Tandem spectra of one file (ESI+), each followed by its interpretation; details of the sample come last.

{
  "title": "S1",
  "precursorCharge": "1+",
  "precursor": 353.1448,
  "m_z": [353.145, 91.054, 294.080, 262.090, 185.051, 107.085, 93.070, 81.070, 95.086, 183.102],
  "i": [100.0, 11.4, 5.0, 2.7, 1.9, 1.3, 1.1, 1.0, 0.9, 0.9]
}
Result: Ion formula C25H22P+; adduct and structure open. Observed at 293 s.

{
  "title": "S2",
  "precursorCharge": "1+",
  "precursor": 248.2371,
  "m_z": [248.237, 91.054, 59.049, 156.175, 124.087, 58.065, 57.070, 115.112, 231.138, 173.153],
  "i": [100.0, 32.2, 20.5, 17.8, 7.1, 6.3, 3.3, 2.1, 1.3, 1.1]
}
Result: [M]+ of C17H30N, probably Benzyl-dimethyl-octylammonium, CCCCCCCC[N+](C)(C)Cc1ccccc1. Likely class: Benzene and substituted derivatives. (p = 0.77). Observed at 293 s.
Structure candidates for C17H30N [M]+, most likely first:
  Benzyl-dimethyl-octylammonium, CCCCCCCC[N+](C)(C)Cc1ccccc1 (0.77)
  not listed (0.23)
Annotated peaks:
  248.237 precursor
  156.175 C10H22N+ (loss of C7H8)
  91.054 C7H7+ benzyl/tropylium
  58.065 C3H8N+ dimethyliminium
  57.070 C4H9+ (*CCCC)

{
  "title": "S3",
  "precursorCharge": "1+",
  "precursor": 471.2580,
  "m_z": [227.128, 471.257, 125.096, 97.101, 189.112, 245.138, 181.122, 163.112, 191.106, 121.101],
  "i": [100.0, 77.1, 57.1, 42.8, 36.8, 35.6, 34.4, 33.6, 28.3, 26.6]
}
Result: Likely formula C24H38O9 ([M+H]+, ion C24H39O9+). (p = 0.76). Observed at 292 s.
Annotated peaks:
  471.257 precursor
  245.138 C12H21O5+
  227.128 C12H19O4+
  191.106 C12H15O2+
  189.112 C9H17O4+
  181.122 C11H17O2+
  163.112 C11H15O+
  125.096 C8H13O+
  121.101 C9H13+
  97.101 C7H13+

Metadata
Source given for the study: built environment
MS platform: Q Exactive
Setting: teaching building
Surface location: floor_addIfOfficeOrLab
Extract: 50% ethanol
Material: metal surface swab
Method: C18 positive ESI Q Exactive Plus
Data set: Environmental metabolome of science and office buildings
